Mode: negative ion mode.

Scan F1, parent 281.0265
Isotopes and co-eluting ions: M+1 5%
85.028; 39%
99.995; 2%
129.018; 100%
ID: Best ion formula, uncertain: C10H10NaO8-. Another ion of the same compound would help confirm this. Observed at 1.8 min. Energy setting: 30.
Peaks: 129.018 = C5H5O4- (C5H5NaO4 lost); 85.028 = C4H5O2- (C6H5NaO6 lost)

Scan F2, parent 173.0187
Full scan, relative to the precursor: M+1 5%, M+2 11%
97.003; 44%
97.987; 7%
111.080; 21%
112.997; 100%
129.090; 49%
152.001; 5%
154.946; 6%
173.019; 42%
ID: Best ion formula, uncertain: C5H5N2O5-. Observed at 1.9 min. Energy setting: 30.
Peaks: 173.019 = C5H5N2O5- precursor; 112.997 = C3HN2O3- (C2H4O2 lost); 97.987 = C3NO3- (C2H5NO2 lost); 97.003 = C3HN2O2- (C2H4O3 lost)

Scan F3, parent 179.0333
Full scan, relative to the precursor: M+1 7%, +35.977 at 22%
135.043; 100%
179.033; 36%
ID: Ion C9H7O4-, likely [M-H]- of C9H8O4; structure open. A better scan would help confirm this. Observed at 1.9 min. Energy setting: 30.
Structure candidates for C9H8O4 [M-H]-, most likely first: Caffeic acid, O=C(O)C=Cc1ccc(O)c(O)c1, p=28%; 2,3-Dihydroxycinnamic acid, O=C(O)C=Cc1cccc(O)c1O, p=4%; COC(=O)c1ccc(C(=O)O)cc1, p=3%; something else, p=65%
Peaks: 179.033 = C9H7O4- precursor; 135.043 = C8H7O2- (CO2 lost)

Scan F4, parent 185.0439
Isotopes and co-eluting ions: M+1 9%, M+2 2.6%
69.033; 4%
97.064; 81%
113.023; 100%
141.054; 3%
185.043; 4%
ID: Ion C8H9O5-, likely [M-H]- of C8H10O5; structure open. Observed at 1.9 min. Energy setting: 30.
Structure candidates for C8H10O5 [M-H]-, most likely first: 3-(2,6-dioxooxan-3-yl)propanoic acid, O=C(O)CCC1CCC(=O)OC1=O, p=16%; something else, p=84%
Peaks: 185.043 = C8H9O5- precursor; 113.023 = C5H5O3- (C3H4O2 lost); 97.064 = C6H9O- (C2O4 lost)

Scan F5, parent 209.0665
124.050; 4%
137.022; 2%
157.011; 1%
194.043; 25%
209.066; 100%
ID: [M-H]- of C8H10N4O3, probably 1,3,7-trimethyluric acid, Cn1c(=O)c2c(nc(O)n2C)n(C)c1=O. The spectrum may be mixed. Observed at 2.0 min. Energy setting: 30.
Structure candidates for C8H10N4O3 [M-H]-, most likely first: 1,3,7-trimethyluric acid, Cn1c(=O)c2c(nc(O)n2C)n(C)c1=O, p=75%; 1,7,9-trimethyl-3H-purine-2,6,8-trione, Cn1c(=O)[nH]c2c(c1=O)n(C)c(=O)n2C, p=4%; 1,3,9-trimethyluric acid, Cn1c(=O)c2[nH]c(=O)n(C)c2n(C)c1=O, p=3%; something else, p=18%
Peaks: 209.066 = C8H9N4O3- precursor; 194.043 = C7H6N4O3-•; 124.050 = C5H6N3O- (C3H3NO2 lost)

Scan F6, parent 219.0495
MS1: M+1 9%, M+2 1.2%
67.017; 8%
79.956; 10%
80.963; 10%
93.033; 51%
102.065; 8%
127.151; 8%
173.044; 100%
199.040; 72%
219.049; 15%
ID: Best ion formula, uncertain: C8H11O7-. Observed at 2.0 min. Energy setting: 30.
Peaks: 219.049 = C8H11O7- precursor; 173.044 = C7H9O5- (CH2O2 lost); 93.033 = C6H5O- (C2H6O6 lost); 67.017 = C4H3O- (C4H8O6 lost)

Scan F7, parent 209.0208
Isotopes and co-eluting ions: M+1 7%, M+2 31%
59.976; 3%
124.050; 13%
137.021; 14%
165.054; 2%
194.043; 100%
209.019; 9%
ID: Ion formula C7H10ClO5-; adduct and structure open. Another ion of the same compound would help confirm this. Observed at 2.0 min. Energy setting: 30.

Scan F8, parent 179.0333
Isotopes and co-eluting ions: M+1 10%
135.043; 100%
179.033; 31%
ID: Ion C9H7O4-, likely [M-H]- of C9H8O4; structure open. A better scan would help confirm this. Observed at 2.1 min. Energy setting: 30.
Structure candidates for C9H8O4 [M-H]-, most likely first: Caffeic acid, O=C(O)C=Cc1ccc(O)c(O)c1, p=28%; COC(=O)c1ccc(C(=O)O)cc1, p=5%; 2,3-Dihydroxycinnamic acid, O=C(O)C=Cc1cccc(O)c1O, p=5%; something else, p=62%
Peaks: 179.033 = C9H7O4- precursor; 135.043 = C8H7O2- (CO2 lost)

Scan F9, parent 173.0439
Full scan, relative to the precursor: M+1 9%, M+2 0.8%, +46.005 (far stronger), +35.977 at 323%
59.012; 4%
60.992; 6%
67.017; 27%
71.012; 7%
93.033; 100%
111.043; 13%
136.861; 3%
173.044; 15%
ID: Tentatively shikimic acid, O=C(O)C1=CC(O)C(O)C(O)C1 (C7H10O5, [M-H]-). Observed at 2.1 min. Energy setting: 30.
Structure candidates for C7H10O5 [M-H]-, most likely first: shikimic acid, O=C(O)C1=CC(O)C(O)C(O)C1, p=54%; 4,5,6-trihydroxycyclohex-2-ene-1-carboxylic acid, O=C(O)C1C=CC(O)C(O)C1O, p=8%; something else, p=38%
Peaks: 173.044 = C7H9O5- precursor; 111.043 = C6H7O2- (CH2O3 lost); 93.033 = C6H5O- (CH4O4 lost); 71.012 = C3H3O2- (C4H6O3 lost); 67.017 = C4H3O- (C3H6O4 lost); 60.992 = CHO3- (C6H8O2 lost)

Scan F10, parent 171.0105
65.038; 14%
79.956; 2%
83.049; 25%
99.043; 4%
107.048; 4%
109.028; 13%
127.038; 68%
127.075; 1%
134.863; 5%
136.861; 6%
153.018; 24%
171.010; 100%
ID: Tentatively p-Toluenesulfonic acid, Cc1ccc(S(=O)(=O)O)cc1 (C7H8O3S, [M-H]-). A better scan would help confirm this. The spectrum may be mixed. Observed at 2.1 min. Energy setting: 30.
Structure candidates for C7H8O3S [M-H]-, most likely first: p-Toluenesulfonic acid, Cc1ccc(S(=O)(=O)O)cc1, p=69%; 2-Methylbenzenesulfonic acid, Cc1ccccc1S(=O)(=O)O, p=8%; 3-methylbenzenesulfonic acid, Cc1cccc(S(=O)(=O)O)c1, p=5%; something else, p=18%
Peaks: 171.010 = C7H7O3S- precursor; 127.038 = C6H7O3- (CS lost); 109.028 = C6H5O2- (CH2OS lost); 107.048 = C7H7O- (O2S lost); 99.043 = C5H7O2- (C2OS lost); 83.049 = C5H7O- (C2O2S lost); 65.038 = C5H5- (C2H2O3S lost)

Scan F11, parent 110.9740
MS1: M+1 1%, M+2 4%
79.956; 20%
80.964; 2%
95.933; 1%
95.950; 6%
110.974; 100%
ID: Likely inorganic or metal-containing ion. A better scan would help confirm this. Observed at 2.2 min. Energy setting: 30.

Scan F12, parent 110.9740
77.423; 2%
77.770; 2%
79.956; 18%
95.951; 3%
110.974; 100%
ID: Likely inorganic or metal-containing ion. Observed at 2.2 min. Energy setting: 30.

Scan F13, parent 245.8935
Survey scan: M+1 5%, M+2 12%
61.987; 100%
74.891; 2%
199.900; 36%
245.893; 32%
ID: Best ion formula, uncertain: C7H2BrClNO2-. A better scan would help confirm this. Some main peaks are unassigned, so the spectrum may be mixed. Observed at 2.2 min. Energy setting: 30.

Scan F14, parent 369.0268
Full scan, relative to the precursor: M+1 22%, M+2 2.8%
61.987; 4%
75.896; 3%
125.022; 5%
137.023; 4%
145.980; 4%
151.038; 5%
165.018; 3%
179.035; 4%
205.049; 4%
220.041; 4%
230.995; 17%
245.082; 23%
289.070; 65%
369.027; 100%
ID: [M-H]- of C15H14O9S; a weak lead is Catechin 3'-sulfate, O=S(=O)(O)Oc1cc(C2Oc3cc(O)cc(O)c3CC2O)ccc1O or something close to it. Observed at 2.2 min. Energy setting: 30.
Peaks: 369.027 = C15H13O9S- precursor; 289.070 = C15H13O6- (SO3 lost); 230.995 = C8H7O6S- (C7H6O3 lost); 205.049 = C11H9O4- (C4H4O5S lost); 165.018 = C8H5O4-; 151.038 = C8H7O3-; 137.023 = C7H5O3-; 125.022 = C6H5O3-

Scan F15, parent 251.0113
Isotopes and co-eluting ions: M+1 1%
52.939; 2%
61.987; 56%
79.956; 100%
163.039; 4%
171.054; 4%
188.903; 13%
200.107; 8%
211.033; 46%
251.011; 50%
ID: Likely inorganic or metal-containing ion. Observed at 2.2 min. Energy setting: 30.

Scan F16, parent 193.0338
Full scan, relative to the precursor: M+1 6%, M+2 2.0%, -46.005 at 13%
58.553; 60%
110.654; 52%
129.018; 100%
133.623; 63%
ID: Best ion formula, uncertain: C6H9O7-. A better scan would help confirm this. Some main peaks are unassigned, so the spectrum may be mixed. Observed at 2.3 min. Energy setting: 30.

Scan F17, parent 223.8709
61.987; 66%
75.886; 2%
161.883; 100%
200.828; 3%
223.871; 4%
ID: Likely inorganic or metal-containing ion. Observed at 2.3 min. Energy setting: 30.

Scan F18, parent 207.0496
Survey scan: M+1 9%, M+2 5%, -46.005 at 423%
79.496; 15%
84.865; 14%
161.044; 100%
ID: Ion formula C7H11O7-; adduct and structure open. A better scan would help confirm this. Observed at 2.3 min. Energy setting: 30.
Peaks: 161.044 = C6H9O5- (CH2O2 lost)

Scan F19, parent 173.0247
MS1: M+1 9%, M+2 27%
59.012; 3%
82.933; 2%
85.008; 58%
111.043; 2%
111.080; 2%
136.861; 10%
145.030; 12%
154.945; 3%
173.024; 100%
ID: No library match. Formula: undetermined. Neutral losses: CO to 145.030. Small ions: 59.012 C2H3O2-. Observed at 2.4 min. Energy setting: 30.

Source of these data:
Acquired on: Thermo Q Exactive Plus Orbitrap
Study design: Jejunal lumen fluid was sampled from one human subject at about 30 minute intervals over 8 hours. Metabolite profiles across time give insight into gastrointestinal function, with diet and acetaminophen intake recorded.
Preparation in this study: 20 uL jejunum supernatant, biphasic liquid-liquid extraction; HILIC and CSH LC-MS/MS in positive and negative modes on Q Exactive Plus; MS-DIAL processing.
Run details: run type: pooled QC; method: HILIC, negative mode; material: Jejunum
Study: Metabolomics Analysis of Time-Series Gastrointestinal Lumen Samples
